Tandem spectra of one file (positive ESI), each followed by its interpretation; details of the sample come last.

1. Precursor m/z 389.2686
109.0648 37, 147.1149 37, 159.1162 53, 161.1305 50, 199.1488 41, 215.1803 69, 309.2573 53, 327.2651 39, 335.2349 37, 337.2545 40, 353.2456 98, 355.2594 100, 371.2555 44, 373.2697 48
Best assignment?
The ion is C24H37O4+. Likely class: Steroids and steroid derivatives. Eluted at 7.2 min.
Fragment ions: m/z 109.0648 C7H9O+; m/z 147.1149 C11H15+; m/z 159.1162 C12H15+; m/z 161.1305 C12H17+; m/z 309.2573 C23H33+ (CH4O4 lost); m/z 327.2651 C23H35O+ (CH2O3 lost); m/z 335.2349 C24H31O+ (3 H2O lost); m/z 353.2456 C24H33O2+ (2 H2O lost); m/z 371.2555 C24H35O3+ (H2O lost)

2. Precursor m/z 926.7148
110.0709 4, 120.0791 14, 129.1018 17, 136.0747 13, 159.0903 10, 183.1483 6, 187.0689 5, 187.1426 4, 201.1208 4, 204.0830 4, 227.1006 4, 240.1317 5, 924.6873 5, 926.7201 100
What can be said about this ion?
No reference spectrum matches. No formula scored well. Eluted at 7.2 min.

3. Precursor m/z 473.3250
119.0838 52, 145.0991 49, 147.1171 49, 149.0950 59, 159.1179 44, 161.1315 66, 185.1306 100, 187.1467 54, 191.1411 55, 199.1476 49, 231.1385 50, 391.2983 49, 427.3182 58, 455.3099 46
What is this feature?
Likely formula C29H44O5 ([M+H]+, ion C29H45O5+). Eluted at 7.2 min.
Fragment ions: m/z 119.0838 C9H11+; m/z 147.1171 C11H15+; m/z 149.0950 C10H13O+; m/z 161.1315 C12H17+; m/z 185.1306 C14H17+; m/z 187.1467 C14H19+; m/z 191.1411 C13H19O+; m/z 199.1476 C15H19+; m/z 391.2983 C28H39O+ (CH6O4 lost); m/z 427.3182 C28H43O3+ (CH2O2 lost); m/z 455.3099 C29H43O4+ (H2O lost)

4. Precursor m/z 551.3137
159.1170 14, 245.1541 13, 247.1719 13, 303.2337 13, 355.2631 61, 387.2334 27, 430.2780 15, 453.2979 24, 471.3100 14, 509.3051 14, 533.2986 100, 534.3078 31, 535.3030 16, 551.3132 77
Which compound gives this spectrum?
Ion formula probably C29H47N2O6S+. Eluted at 7.2 min.
Fragment ions: m/z 159.1170 C12H15+; m/z 247.1719 C13H27O2S+; m/z 303.2337 C17H35O2S+; m/z 387.2334 C24H35O2S+; m/z 430.2780 C26H40NO2S+; m/z 509.3051 C27H45N2O5S+ (C2H2O lost); m/z 533.2986 C29H45N2O5S+ (H2O lost); m/z 534.3078 C29H46N2O5S+•; m/z 551.3132 precursor

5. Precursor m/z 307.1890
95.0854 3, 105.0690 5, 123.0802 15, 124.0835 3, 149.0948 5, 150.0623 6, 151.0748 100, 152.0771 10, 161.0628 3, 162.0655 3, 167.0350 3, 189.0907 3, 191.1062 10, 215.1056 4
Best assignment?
Likely formula C18H26O4 ([M+H]+, ion C18H27O4+). Eluted at 7.3 min.
Ranked candidates for C18H26O4 [M+H]+: 5'-Carboxy-gamma-chromanol, Cc1c(O)cc2c(c1C)OC(C)(CCCC(C)C(=O)O)CC2: 48%; other: 52%
Fragment ions: m/z 105.0690 C8H9+; m/z 123.0802 C8H11O+; m/z 149.0948 C10H13O+; m/z 151.0748 C9H11O2+; m/z 191.1062 C12H15O2+

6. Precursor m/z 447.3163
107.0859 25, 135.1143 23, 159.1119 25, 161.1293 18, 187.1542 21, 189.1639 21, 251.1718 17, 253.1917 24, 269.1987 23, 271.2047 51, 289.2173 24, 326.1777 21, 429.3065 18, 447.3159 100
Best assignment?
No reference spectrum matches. No formula scored well. Precursor loses H2O to 429.3065. Low-mass fragments fit 107.0859 C8H11+. Eluted at 7.3 min.

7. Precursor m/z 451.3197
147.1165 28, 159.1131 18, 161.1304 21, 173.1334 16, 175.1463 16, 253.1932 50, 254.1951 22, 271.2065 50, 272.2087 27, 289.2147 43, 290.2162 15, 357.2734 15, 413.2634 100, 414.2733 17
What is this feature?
Ion formula probably C30H43O3+. Some main peaks are unassigned, so the spectrum may be mixed. Eluted at 7.4 min.

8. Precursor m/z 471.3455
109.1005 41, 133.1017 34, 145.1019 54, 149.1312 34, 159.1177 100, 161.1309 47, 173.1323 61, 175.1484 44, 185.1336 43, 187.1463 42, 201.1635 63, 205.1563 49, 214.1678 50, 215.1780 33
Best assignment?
The ion is C30H47O4+. Eluted at 7.5 min.
Ranked candidates for C30H46O4 [M+H]+: C=C(C)C1CCC2(C(=O)O)CCC3(C)C(CCC4C5(C)CCC(=O)C(C)(C)C5C(O)CC43C)C12: 45%; Gypsogenin, CC1(C)CCC2(C(=O)O)CCC3(C)C(=CCC4C5(C)CCC(O)C(C)(C=O)C5CCC43C)C2C1: 15%; other: 40%
Fragment ions: m/z 109.1005 C8H13+; m/z 133.1017 C10H13+; m/z 149.1312 C11H17+; m/z 161.1309 C12H17+; m/z 173.1323 C13H17+; m/z 175.1484 C13H19+; m/z 187.1463 C14H19+; m/z 201.1635 C15H21+; m/z 205.1563 C14H21O+; m/z 215.1780 C16H23+

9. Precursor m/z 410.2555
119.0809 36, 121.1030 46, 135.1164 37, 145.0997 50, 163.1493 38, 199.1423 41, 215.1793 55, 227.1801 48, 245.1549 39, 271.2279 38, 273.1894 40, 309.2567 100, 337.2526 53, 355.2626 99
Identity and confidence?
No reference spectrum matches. No formula scored well. Low-mass fragments fit 135.1164 C10H15+. Eluted at 7.5 min.

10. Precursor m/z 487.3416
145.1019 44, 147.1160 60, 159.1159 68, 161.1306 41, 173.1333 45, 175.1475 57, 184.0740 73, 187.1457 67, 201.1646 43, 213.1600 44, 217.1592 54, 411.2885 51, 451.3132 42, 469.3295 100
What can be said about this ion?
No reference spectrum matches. No formula scored well. Precursor loses H2O to 469.3295. Low-mass fragments fit 159.1159 C12H15+, 147.1160 C11H15+. Eluted at 7.6 min.

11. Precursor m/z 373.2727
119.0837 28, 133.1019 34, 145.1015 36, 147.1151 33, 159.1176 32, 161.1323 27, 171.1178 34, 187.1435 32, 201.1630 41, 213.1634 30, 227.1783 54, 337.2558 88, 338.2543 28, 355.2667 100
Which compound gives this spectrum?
The ion is C24H37O3+. Eluted at 7.6 min.

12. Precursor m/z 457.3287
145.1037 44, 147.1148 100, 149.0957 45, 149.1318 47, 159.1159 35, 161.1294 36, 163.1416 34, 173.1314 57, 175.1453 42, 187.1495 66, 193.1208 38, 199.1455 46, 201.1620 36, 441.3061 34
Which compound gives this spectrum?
Ion formula probably C29H45O4+. Some main peaks are unassigned, so the spectrum may be mixed. Eluted at 7.6 min.

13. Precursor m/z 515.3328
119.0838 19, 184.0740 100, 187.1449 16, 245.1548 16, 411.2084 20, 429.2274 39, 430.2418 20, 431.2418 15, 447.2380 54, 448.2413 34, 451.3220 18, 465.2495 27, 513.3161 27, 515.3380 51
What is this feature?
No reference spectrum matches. No formula scored well. Eluted at 7.7 min.

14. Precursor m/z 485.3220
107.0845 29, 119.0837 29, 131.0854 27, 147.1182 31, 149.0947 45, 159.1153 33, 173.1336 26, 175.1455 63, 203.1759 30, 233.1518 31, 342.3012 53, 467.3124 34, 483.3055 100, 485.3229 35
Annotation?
The ion is C30H45O5+. A better scan would help confirm this. Eluted at 7.7 min.

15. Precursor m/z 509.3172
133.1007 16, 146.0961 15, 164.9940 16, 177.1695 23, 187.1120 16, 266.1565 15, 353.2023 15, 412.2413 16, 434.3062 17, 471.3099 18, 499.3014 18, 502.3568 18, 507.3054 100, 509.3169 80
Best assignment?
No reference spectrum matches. No formula scored well. Low-mass fragments fit 146.0961 C10H12N+, 133.1007 C10H13+. Eluted at 7.7 min.

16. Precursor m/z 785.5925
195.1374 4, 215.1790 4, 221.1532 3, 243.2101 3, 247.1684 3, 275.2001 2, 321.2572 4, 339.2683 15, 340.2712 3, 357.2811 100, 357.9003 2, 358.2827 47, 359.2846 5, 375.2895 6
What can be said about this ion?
The ion is C48H81O8+. Eluted at 7.9 min.

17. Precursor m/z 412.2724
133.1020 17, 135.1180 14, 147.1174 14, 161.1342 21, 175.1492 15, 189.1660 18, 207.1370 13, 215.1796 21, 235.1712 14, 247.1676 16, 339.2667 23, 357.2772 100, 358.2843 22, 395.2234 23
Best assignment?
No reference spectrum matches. No formula scored well. Eluted at 8.0 min.

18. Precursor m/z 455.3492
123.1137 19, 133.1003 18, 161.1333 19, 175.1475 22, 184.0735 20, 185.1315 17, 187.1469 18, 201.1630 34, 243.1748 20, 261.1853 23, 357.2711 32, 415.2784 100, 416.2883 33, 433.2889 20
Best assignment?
Ion formula probably C30H47O3+. Some main peaks are unassigned, so the spectrum may be mixed. Eluted at 8.1 min.

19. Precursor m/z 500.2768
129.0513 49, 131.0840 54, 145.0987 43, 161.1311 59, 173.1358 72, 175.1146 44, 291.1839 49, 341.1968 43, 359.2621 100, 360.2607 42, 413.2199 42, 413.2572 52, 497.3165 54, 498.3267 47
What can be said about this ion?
Ion formula probably C25H43NO7P+. Eluted at 8.2 min.

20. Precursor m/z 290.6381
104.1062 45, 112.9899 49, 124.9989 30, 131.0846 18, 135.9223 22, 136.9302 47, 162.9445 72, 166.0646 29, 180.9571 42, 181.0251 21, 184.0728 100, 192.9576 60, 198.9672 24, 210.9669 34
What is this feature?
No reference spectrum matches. No formula scored well. Eluted at 8.2 min.

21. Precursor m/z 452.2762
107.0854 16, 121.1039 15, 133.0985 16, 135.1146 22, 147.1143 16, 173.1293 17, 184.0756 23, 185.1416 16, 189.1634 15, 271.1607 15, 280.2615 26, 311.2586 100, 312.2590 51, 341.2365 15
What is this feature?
The ion is C21H43NO7P+. A better scan would help confirm this. Eluted at 8.2 min.

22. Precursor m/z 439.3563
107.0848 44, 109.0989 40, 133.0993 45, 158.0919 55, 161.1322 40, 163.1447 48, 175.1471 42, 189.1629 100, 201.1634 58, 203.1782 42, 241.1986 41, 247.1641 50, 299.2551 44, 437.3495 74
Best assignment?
The ion is C30H47O2+. Some main peaks are unassigned, so the spectrum may be mixed. Eluted at 8.3 min.

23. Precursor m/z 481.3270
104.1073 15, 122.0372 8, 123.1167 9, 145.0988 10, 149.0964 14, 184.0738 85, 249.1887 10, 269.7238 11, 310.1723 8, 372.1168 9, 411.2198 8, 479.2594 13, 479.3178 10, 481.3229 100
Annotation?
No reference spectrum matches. No formula scored well. Low-mass fragments fit 149.0964 C10H13O+, 123.1167 C9H15+, 104.1073 C5H14NO+. Eluted at 8.3 min.

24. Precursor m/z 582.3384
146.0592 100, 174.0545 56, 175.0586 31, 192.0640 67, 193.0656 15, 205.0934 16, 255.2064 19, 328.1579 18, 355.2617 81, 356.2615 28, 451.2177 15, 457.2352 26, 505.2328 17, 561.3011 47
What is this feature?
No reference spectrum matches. No formula scored well. Eluted at 8.3 min.

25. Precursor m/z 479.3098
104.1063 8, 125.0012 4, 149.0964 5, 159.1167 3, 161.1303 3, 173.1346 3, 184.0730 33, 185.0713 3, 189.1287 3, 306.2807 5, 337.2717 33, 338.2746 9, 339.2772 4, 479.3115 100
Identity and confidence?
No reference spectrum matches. No formula scored well. Low-mass fragments fit 159.1167 C12H15+, 149.0964 C10H13O+, 104.1063 C5H14NO+. Eluted at 8.4 min.

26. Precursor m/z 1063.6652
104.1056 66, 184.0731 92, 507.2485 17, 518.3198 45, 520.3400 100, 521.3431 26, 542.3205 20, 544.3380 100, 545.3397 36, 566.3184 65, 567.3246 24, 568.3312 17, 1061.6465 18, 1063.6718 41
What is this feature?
Ion formula probably C52H100N2NaO14P2+. What was isolated is the M+2 isotope of that ion. Eluted at 8.6 min.

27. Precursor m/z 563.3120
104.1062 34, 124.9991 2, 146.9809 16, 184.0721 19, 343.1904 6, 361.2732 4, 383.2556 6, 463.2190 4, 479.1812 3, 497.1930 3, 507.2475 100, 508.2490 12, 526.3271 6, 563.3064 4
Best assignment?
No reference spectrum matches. No formula scored well. Precursor loses C4H8 to 507.2475. Low-mass fragments fit 104.1062 C5H14NO+. Eluted at 8.6 min.

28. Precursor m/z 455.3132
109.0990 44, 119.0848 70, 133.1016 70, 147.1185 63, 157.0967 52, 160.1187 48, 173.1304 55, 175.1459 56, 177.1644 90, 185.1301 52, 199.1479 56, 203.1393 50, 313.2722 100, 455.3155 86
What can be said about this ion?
Ion formula probably C29H43O4+. A better scan would help confirm this. Eluted at 8.6 min.
Fragment ions: m/z 119.0848 C9H11+; m/z 133.1016 C10H13+; m/z 173.1304 C13H17+; m/z 175.1459 C13H19+; m/z 185.1301 C14H17+; m/z 199.1479 C15H19+; m/z 313.2722 C19H37O3+; m/z 455.3155 precursor

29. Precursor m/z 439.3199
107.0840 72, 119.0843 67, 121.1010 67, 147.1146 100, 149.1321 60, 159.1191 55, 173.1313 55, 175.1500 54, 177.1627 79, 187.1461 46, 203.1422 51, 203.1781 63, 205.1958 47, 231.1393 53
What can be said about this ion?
Ion formula probably C29H43O3+. Eluted at 8.7 min.
Fragment ions: m/z 107.0840 C8H11+; m/z 119.0843 C9H11+; m/z 121.1010 C9H13+; m/z 149.1321 C11H17+; m/z 173.1313 C13H17+; m/z 177.1627 C13H21+; m/z 187.1461 C14H19+; m/z 203.1422 C14H19O+; m/z 203.1781 C15H23+

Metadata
Species: Mus musculus
MS platform: maXis
Preparation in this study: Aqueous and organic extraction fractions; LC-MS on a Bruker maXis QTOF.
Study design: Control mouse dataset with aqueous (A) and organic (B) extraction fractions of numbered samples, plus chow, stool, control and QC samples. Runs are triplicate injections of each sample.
Extract: aqueous
Data set: Mouse dataset
